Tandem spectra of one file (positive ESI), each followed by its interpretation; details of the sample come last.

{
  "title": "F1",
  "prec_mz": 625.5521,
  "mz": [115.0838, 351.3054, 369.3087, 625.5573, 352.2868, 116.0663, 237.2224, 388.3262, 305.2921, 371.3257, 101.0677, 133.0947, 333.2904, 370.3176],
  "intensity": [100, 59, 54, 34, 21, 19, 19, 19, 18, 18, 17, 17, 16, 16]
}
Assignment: Ion formula probably C37H73N2O5+. Elutes at 562 s.

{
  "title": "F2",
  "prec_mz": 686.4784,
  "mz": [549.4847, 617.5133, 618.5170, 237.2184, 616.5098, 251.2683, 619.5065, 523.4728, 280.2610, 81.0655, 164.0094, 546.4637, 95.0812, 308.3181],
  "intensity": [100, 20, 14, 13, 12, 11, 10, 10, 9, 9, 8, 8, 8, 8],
  "label": ["C35H65O4+", "", "", "C16H29O+", "", "", "", "C33H63O4+", "C18H34NO+", "", "C4H7NO4P+", "C31H65NO4P+", "", ""]
}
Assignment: Ion formula probably C37H69NO8P+. Elutes at 637 s.

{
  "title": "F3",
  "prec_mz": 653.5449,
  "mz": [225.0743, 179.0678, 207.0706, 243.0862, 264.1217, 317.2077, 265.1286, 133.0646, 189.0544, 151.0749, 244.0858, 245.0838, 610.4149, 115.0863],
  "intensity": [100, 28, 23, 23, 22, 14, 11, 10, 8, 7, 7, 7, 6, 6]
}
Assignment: Small ions: 115.0863 C5H11N2O+. Elutes at 687 s.

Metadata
Organism listed for the study: Homo sapiens
Instrument: maXis
Preparation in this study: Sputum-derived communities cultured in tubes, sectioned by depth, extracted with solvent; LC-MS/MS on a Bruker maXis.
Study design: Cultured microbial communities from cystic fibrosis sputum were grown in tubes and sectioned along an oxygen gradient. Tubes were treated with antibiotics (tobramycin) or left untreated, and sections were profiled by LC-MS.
Material: sputum culture section
Treatment: untreated
Data set: 3D WinCF Tubes
